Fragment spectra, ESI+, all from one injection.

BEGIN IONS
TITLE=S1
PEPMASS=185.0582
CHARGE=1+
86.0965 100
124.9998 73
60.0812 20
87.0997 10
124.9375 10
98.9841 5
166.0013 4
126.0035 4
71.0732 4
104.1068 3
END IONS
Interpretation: Fragments with one fitting formula: 60.0812 C3H10N+. No formula scored well. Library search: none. RT = 0.2 min

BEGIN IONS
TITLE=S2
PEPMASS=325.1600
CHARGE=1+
128.0704 100 C6H10NO2+
163.1075 90 C6H15N2O3+
145.0970 38 C6H13N2O2+
100.0756 26 C5H10NO+
169.9853 25
178.0083 25
82.0655 22 C5H8N+
146.0818 19 C6H12NO3+
325.1606 13 C12H25N2O8+ precursor
169.0972 8 C8H13N2O2+
END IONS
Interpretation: [M+H]+ of C12H24N2O8; probably 5-(beta-galactosyloxy)-lysine, NCC(CCC(N)C(=O)O)OC1OC(CO)C(O)C(O)C1O or a near isomer. Class: Fatty Acyls. RT = 0.3 min.
Candidates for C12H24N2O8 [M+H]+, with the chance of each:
  5-(beta-galactosyloxy)-lysine, NCC(CCC(N)C(=O)O)OC1OC(CO)C(O)C(O)C1O: 0.70
  Galactosylhydroxylysine, NCCCCC(C(=O)O)N(O)C1OC(CO)C(O)C(O)C1O: 0.04
  other: 0.26

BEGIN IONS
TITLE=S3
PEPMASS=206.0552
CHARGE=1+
146.9816 100 C2H5NaO4P+
85.0285 77
86.0318 50
206.0552 29 C5H14NNaO4P+ precursor
86.0965 23 C5H12N+
60.0812 13 C3H10N+
184.0123 9
146.0529 8
109.0282 7
61.0845 6
END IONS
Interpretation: Tentatively Phosphocholine, C[N+](C)(C)CCOP(=O)([O-])O (C5H14NO4P, [M+Na]+). RT = 0.3 min.
Candidates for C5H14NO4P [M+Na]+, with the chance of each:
  Phosphocholine, C[N+](C)(C)CCOP(=O)([O-])O: 0.66
  other: 0.34

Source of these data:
Source: Mus musculus
Acquired on: Q Exactive
Study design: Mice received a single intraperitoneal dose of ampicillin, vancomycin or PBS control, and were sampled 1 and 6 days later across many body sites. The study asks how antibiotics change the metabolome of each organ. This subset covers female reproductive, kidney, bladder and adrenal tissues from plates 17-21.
Sex: female
Extract: methanol-water (1:1)
Material: uterus
Method: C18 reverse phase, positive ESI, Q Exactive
Dataset: ABX 3D Mouse Plates 17-21
Tags: Antibiotics, mouse models
